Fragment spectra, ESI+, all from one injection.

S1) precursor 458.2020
(215.1069 41) [C14H15O2+];
(229.1217 37);
(243.1019 47) [C15H15O3+];
(257.1176 44);
(271.0970 55);
(275.1282 37) [C16H19O4+];
(285.1128 61);
(289.1074 49);
(303.1231 80);
(313.1071 42) [C18H17O5+];
(317.1022 43);
(317.1388 52) [C18H21O5+];
(331.1179 80) [C18H19O6+];
(345.1333 52) [C19H21O6+];
(349.1285 66) [C18H21O7+];
(359.1125 44) [C19H19O7+ (C2H13NO3 lost)];
(363.1438 99) [C19H23O7+ (C2H9NO3 lost)];
(377.1223 48);
(381.1555 48) [C19H25O8+ (C2H7NO2 lost)];
(391.1387 94);
(409.1476 100);
(423.1610 57)
Annotation?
Ion C21H32NO10+, likely [M+NH4]+ of C21H28O10; structure open. Estimated probability 0.97. Retention time: 415 s.

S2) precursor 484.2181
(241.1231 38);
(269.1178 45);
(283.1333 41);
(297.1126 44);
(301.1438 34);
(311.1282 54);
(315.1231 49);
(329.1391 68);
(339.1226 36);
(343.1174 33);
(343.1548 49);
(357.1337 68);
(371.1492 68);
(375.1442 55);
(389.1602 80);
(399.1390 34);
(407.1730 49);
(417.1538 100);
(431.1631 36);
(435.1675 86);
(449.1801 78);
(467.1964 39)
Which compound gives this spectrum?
Ion C23H34NO10+, likely [M+NH4]+ of C23H30O10; structure open. Retention time: 420 s.

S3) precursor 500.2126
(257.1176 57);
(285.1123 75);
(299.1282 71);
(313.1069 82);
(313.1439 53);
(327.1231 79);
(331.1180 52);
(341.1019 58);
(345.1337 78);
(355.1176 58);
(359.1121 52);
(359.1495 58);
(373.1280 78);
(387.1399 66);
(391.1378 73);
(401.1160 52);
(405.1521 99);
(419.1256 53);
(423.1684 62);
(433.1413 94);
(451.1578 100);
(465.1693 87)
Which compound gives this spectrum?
Ion C23H34NO11+, likely [M+NH4]+ of C23H30O11; structure open. Retention time: 416 s.

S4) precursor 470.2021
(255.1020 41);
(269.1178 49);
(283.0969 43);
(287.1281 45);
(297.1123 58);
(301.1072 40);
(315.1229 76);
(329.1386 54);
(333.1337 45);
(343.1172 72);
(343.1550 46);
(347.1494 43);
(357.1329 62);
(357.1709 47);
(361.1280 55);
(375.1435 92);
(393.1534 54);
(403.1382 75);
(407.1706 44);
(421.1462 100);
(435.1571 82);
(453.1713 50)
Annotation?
Ion C22H32NO10+, likely [M+NH4]+ of C22H28O10; structure open. Retention time: 414 s.

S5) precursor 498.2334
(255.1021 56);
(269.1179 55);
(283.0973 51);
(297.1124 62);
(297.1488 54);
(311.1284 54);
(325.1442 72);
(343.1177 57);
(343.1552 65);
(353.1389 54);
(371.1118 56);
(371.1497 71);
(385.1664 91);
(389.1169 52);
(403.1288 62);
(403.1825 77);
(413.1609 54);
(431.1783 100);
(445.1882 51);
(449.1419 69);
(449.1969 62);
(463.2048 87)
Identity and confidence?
Ion formula C24H36NO10+; adduct and structure open. A better scan would help confirm this. Some main peaks are unassigned, so the spectrum may be mixed. Retention time: 414 s.

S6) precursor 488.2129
(231.1012 56);
(259.0971 54) [C15H15O4+];
(273.1124 64);
(283.0967 47);
(287.1284 54);
(301.1076 66);
(315.1231 69);
(319.1180 51);
(333.1339 70);
(343.1178 68) [C19H19O6+];
(347.1124 54);
(347.1499 48) [C19H23O6+];
(361.1283 100) [C19H21O7+];
(375.1443 51) [C20H23O7+];
(379.1389 70) [C19H23O8+];
(389.1204 57);
(393.1556 95) [C20H25O8+ (C2H9NO3 lost)];
(407.1290 58);
(411.1687 53);
(421.1451 97);
(439.1619 75) [C21H27O10+ (CH7NO lost)];
(453.1753 59)
What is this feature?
Ion C22H34NO11+, likely [M+NH4]+ of C22H30O11; structure open. Estimated probability 0.77. Retention time: 417 s.

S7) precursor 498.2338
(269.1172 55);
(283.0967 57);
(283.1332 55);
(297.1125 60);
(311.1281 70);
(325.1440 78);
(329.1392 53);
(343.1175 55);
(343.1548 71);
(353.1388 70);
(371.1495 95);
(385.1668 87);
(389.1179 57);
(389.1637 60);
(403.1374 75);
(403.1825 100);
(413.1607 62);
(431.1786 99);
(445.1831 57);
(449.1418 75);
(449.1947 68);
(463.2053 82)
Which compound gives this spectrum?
Ion formula probably C24H36NO10+. Retention time: 421 s.

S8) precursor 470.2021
(255.1017 47) [C16H15O3+];
(269.1178 48);
(283.0970 49);
(287.1281 44) [C17H19O4+];
(297.1127 50);
(301.1074 43);
(301.1438 43) [C18H21O4+];
(315.1231 67);
(329.1390 54) [C19H21O5+];
(343.1178 70) [C19H19O6+];
(347.1499 42) [C19H23O6+];
(357.1332 50) [C20H21O6+];
(357.1709 46) [C21H25O5+];
(361.1283 62) [C19H21O7+];
(375.1438 99) [C20H23O7+ (C2H9NO3 lost)];
(389.1174 43);
(393.1528 50);
(403.1384 75);
(403.1774 41);
(421.1460 100);
(435.1573 81);
(453.1713 43)
Which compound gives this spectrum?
Ion C22H32NO10+, likely [M+NH4]+ of C22H28O10; structure open. Estimated probability 0.97. Retention time: 420 s.

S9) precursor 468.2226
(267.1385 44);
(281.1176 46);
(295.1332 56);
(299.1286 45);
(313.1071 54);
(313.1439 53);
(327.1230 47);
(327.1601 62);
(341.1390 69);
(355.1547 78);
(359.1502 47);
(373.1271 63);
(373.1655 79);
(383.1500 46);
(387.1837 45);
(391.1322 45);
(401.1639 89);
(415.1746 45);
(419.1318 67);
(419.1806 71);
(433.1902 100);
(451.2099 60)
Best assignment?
Ion C23H34NO9+, likely [M+NH4]+ of C23H30O9; structure open. Retention time: 414 s.

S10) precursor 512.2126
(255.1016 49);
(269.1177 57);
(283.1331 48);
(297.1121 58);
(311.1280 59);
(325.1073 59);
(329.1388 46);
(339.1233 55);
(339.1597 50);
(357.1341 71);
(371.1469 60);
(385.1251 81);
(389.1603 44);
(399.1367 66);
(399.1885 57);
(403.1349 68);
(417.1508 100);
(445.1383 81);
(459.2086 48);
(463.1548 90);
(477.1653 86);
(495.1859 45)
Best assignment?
Ion formula probably C24H34NO11+. Retention time: 418 s.

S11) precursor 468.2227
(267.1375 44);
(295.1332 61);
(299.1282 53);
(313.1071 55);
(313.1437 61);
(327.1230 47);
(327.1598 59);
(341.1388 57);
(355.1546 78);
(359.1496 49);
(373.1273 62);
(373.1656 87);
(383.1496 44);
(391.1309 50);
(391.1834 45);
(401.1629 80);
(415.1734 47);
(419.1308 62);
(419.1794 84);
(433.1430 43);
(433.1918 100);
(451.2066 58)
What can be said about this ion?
Ion C23H34NO9+, likely [M+NH4]+ of C23H30O9; structure open. Retention time: 421 s.

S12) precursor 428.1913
(231.1015 38) [C14H15O3+];
(245.1172 41) [C15H17O3+];
(259.0969 35);
(273.1123 64);
(287.1279 48) [C17H19O4+];
(291.1230 42) [C16H19O5+];
(301.1072 64) [C17H17O5+];
(301.1436 37) [C18H21O4+];
(305.1383 42) [C17H21O5+];
(315.1228 49) [C18H19O5+];
(315.1592 37) [C19H23O4+];
(319.1176 57) [C17H19O6+];
(333.1332 88);
(333.1702 43) [C19H25O5+ (CH5NO4 lost)];
(351.1439 71) [C18H23O7+ (C2H7NO2 lost)];
(361.1280 67);
(361.1657 44);
(365.1593 46);
(379.1385 100);
(393.1535 70);
(393.1923 46);
(411.1612 49)
Identity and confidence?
Ion C20H30NO9+, likely [M+NH4]+ of C20H26O9; structure open. Estimated probability 0.98. Retention time: 417 s.

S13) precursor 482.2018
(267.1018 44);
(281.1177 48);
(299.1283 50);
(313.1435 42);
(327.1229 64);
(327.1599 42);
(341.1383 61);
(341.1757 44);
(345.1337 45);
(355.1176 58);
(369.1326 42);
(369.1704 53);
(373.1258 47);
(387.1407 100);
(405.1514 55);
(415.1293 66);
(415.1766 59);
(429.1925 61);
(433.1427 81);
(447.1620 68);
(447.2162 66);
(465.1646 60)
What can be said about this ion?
Ion C23H32NO10+, likely [M+NH4]+ of C23H28O10; structure open. Retention time: 418 s.

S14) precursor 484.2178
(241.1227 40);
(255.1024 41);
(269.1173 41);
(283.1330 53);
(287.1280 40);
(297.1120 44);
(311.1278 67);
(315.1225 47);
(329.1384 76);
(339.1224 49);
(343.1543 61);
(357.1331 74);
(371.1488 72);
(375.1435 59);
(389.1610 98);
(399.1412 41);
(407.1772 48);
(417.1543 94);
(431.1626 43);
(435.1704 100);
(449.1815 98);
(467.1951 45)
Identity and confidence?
Ion C23H34NO10+, likely [M+NH4]+ of C23H30O10; structure open. Retention time: 414 s.

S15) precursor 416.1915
(201.0911 38) [C13H13O2+];
(215.1067 35) [C14H15O2+];
(219.1016 46) [C13H15O3+];
(229.0863 40);
(233.1171 40) [C14H17O3+];
(243.1018 42);
(247.0966 44);
(261.1136 60);
(275.1292 46) [C16H19O4+];
(279.1243 45) [C15H19O5+];
(289.1088 76) [C16H17O5+];
(293.1400 35) [C16H21O5+];
(303.1245 51) [C17H19O5+];
(307.1190 67) [C16H19O6+];
(321.1349 90) [C17H21O6+ (C2H9NO3 lost)];
(335.1139 36) [C17H19O7+ (C2H11NO2 lost)];
(339.1458 59) [C17H23O7+ (C2H7NO2 lost)];
(349.1296 73) [C18H21O7+ (CH9NO2 lost)];
(349.1668 34);
(353.1612 36) [C18H25O7+ (CH5NO2 lost)];
(367.1383 100);
(381.1560 59) [C19H25O8+ (H2O + NH3 lost)]
Annotation?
Ion C19H30NO9+, likely [M+NH4]+ of C19H26O9; structure open. Estimated probability 0.98. Retention time: 417 s.

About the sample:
Source given for the study: environmental samples
Instrument: Q Exactive
Preparation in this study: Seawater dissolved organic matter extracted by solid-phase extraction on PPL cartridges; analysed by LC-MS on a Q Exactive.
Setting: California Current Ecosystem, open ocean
Material: seawater dissolved organic matter
Extract: solid-phase extraction, PPL cartridge
Project: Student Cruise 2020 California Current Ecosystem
